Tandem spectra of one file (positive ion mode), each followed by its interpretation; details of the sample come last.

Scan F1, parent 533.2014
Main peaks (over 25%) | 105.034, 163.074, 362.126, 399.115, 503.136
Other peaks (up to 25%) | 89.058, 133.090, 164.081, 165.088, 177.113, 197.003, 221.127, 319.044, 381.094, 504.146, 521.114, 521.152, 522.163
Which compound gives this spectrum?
Ion formula probably C26H26FN8O4+. The call may need more than this one scan. Confidence 0.55. Eluted at 370 s.
Structure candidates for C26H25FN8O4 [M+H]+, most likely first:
- 0.43 C#CCN(Cc1cc2c(=O)[nH]c(C)nc2cc1C)c1ccc(C(=O)NC(CCc2nn[nH]n2)C(=O)O)c(F)c1
- 0.57 something else
Assigned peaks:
- 164.081 C8H10N3O+

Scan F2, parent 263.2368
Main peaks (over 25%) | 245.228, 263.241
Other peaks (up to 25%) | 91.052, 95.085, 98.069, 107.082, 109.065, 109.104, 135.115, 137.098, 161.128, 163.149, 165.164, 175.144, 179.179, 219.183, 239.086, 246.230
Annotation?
Losses from the precursor: H2O to 245.228. Formula candidates: C18H31O+ (43% of fragment height). If C18H31O+: assigned ions: 245.228 C18H29+, 179.179 C13H23+, 165.164 C12H21+, 163.149 C12H19+, 135.115 C10H15+, 109.065 C7H9O+, 95.085 C7H11+. Eluted at 371 s.

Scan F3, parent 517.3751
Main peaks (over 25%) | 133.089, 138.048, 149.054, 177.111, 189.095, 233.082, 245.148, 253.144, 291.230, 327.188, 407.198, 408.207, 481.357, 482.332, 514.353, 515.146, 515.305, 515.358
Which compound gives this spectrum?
Losses from the precursor: 2 H2O to 481.357. Eluted at 373 s.

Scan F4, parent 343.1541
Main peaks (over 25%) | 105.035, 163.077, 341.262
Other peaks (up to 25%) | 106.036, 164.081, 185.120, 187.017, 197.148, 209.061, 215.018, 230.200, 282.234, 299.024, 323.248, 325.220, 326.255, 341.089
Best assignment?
[M+H]+ of C20H22O5; probably Di(propylene glycol) dibenzoate, CC(COCC(C)OC(=O)c1ccccc1)OC(=O)c1ccccc1 or a near isomer. A better scan would help confirm this. Confidence 0.70. Eluted at 378 s.
Structure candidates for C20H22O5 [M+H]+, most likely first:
- 0.38 Di(propylene glycol) dibenzoate, CC(COCC(C)OC(=O)c1ccccc1)OC(=O)c1ccccc1
- 0.09 2-(2-benzoyloxypropoxy)propyl benzoate, CC(COC(=O)c1ccccc1)OCC(C)OC(=O)c1ccccc1
- 0.05 3-(3-benzoyloxypropoxy)propyl benzoate, O=C(OCCCOCCCOC(=O)c1ccccc1)c1ccccc1
- 0.48 something else
Assigned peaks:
- 105.035 C7H5O+
- 163.077 C10H11O2+

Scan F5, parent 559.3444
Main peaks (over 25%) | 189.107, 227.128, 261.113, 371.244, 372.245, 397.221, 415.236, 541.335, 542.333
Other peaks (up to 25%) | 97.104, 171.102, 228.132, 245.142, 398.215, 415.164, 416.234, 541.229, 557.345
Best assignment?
Ion formula probably C29H51O10+. Eluted at 380 s.
Assigned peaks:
- 171.102 C9H15O3+
- 227.128 C12H19O4+
- 261.113 C15H17O4+
- 371.244 C20H35O6+
- 397.221 C21H33O7+
- 415.236 C21H35O8+
- 541.335 C29H49O9+

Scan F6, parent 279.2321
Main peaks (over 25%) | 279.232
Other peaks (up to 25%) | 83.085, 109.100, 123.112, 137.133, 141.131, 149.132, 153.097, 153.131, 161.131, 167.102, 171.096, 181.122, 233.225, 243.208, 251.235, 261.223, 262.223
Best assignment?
Ion formula probably C18H31O2+. Eluted at 386 s.

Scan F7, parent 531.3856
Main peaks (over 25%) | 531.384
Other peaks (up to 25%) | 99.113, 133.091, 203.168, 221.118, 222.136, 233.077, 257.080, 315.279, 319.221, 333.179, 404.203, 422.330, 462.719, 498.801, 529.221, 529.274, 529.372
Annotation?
Ion formula probably C27H56NaO8+. This ion alone may not settle the call. Eluted at 388 s.

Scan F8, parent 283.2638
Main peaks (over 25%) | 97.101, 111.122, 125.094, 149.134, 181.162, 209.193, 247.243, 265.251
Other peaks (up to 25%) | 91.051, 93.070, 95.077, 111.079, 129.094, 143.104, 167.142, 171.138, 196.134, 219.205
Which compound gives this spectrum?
The ion is C18H35O2+. Some main peaks are unassigned, so the spectrum may be mixed. Eluted at 388 s.

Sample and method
Sample origin: Homo sapiens
Instrument: maXis
Run details: treatment: decomposition of donor body outdoors; clinical group: deceased; material: skin swab; method: reverse phase C18, positive ESI, maXis II; extract: 80% methanol
Dataset: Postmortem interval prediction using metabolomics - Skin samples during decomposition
